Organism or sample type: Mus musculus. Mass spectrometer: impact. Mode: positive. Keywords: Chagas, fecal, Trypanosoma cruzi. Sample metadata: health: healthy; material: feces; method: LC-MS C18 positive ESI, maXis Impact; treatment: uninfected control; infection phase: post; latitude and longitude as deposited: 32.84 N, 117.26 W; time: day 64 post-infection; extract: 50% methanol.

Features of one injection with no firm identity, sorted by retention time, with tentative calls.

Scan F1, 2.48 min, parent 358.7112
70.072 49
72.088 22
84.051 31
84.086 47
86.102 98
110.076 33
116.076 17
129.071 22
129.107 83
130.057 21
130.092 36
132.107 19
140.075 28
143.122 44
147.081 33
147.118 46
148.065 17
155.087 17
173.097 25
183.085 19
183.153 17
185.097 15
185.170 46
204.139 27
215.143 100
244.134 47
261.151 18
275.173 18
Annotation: Not annotated.

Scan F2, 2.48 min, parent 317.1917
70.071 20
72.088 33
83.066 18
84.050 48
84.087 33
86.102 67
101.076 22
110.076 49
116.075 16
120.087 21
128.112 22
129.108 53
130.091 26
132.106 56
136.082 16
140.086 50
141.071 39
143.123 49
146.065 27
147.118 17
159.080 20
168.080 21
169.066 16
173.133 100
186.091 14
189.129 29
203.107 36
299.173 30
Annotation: No confident match or formula.

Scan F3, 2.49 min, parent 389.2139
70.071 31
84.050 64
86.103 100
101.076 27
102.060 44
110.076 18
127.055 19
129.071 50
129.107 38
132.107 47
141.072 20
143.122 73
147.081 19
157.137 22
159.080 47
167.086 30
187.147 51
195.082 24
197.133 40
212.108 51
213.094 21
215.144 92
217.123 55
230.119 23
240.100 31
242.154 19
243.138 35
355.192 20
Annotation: Unassigned.

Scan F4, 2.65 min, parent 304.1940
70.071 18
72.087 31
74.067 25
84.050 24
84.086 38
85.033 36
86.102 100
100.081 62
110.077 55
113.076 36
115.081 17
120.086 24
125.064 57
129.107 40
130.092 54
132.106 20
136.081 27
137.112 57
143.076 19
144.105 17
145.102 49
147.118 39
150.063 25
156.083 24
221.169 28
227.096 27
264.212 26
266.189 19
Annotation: Unknown.

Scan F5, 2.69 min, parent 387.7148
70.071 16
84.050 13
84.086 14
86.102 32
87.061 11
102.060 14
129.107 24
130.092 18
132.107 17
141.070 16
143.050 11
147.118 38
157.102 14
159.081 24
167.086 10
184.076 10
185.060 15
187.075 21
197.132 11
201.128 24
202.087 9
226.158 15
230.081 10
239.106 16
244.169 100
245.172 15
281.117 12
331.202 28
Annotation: Not annotated.

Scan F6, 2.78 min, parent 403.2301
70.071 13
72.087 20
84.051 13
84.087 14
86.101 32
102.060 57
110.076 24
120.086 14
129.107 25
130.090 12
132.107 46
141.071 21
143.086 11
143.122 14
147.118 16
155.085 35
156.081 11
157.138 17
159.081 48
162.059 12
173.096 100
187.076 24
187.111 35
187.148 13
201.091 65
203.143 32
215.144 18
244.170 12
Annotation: Unassigned.

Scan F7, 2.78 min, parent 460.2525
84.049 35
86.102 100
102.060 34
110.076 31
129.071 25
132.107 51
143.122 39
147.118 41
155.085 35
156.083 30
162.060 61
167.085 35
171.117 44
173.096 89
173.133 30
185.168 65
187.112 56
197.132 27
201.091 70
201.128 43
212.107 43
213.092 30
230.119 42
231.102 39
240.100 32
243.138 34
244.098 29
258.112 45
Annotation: Unknown.

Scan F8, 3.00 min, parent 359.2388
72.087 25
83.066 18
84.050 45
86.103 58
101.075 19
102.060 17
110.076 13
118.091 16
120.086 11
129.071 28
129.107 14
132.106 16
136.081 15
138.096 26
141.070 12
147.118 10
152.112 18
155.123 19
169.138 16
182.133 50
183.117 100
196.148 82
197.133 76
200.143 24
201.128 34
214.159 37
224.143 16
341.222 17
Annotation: No confident match or formula.

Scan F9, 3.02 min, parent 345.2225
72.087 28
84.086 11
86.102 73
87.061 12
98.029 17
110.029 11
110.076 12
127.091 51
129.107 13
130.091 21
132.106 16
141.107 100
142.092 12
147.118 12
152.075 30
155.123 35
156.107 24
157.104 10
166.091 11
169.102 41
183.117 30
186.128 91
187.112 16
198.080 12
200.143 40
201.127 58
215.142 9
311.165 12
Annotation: Unassigned.

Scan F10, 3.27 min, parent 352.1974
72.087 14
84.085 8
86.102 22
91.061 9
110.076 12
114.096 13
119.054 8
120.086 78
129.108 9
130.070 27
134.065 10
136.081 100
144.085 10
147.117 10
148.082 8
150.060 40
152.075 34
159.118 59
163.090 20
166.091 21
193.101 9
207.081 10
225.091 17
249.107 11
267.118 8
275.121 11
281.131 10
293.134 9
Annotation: Formula candidates: C19H30NO3S+ (score 0.11, explains 61%).

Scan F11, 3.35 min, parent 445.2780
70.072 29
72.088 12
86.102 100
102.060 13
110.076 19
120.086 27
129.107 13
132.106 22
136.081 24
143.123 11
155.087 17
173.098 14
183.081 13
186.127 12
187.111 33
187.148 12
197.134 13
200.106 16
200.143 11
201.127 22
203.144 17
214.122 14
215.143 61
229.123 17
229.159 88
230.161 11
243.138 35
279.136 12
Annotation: No annotation.

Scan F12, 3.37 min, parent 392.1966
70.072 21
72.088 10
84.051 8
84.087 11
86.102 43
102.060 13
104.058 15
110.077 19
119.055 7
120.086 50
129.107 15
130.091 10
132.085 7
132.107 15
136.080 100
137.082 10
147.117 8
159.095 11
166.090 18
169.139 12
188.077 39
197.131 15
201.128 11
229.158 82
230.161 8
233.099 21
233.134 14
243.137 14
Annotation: Unknown.

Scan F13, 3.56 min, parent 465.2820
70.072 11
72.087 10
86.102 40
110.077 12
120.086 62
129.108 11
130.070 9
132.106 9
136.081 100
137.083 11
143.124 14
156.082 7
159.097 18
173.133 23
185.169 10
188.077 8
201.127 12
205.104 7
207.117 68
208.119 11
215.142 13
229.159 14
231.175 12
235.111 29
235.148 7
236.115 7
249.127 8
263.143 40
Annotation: No confident match or formula.

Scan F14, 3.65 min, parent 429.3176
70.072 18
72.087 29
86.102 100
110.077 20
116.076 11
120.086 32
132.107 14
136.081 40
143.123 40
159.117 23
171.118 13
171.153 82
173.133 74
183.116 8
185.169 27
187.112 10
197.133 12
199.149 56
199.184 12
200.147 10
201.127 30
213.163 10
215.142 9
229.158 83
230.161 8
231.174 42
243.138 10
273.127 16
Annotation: No confident match or formula.

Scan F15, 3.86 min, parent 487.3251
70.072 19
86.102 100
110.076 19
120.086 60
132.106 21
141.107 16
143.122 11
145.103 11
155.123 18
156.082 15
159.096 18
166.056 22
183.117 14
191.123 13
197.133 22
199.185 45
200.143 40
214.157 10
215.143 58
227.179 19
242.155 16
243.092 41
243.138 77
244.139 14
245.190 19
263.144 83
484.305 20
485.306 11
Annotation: Unknown.

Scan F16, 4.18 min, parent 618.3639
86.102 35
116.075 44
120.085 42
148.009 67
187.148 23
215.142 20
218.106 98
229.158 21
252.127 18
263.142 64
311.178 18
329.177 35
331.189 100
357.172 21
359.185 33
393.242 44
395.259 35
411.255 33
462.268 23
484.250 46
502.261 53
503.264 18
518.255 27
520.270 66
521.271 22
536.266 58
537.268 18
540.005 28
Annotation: Formula candidates: C27H57NO12P+ (score 0.17, explains 78%).

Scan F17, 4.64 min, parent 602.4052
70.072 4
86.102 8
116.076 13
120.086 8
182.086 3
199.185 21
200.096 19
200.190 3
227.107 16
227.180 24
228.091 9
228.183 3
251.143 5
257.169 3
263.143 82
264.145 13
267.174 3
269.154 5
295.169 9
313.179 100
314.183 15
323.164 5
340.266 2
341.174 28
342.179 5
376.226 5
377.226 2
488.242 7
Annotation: Formula candidates: C28H61NO10P+ (score 0.17, explains 81%).

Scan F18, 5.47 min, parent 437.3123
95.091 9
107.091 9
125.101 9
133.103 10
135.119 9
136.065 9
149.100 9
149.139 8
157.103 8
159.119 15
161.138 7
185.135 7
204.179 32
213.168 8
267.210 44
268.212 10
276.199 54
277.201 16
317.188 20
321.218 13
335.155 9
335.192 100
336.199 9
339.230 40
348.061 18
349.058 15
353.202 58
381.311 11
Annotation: Not annotated.

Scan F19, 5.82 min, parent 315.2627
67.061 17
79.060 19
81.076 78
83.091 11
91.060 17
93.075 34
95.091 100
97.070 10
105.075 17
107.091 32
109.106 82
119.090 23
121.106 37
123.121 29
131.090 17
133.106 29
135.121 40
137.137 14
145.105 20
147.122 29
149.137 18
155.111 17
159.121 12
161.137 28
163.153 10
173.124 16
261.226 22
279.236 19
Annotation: Ion formula probably C17H35N2O3+. This spectrum alone may not be enough to confirm it. Much of the strong signal is not assigned to this ion.
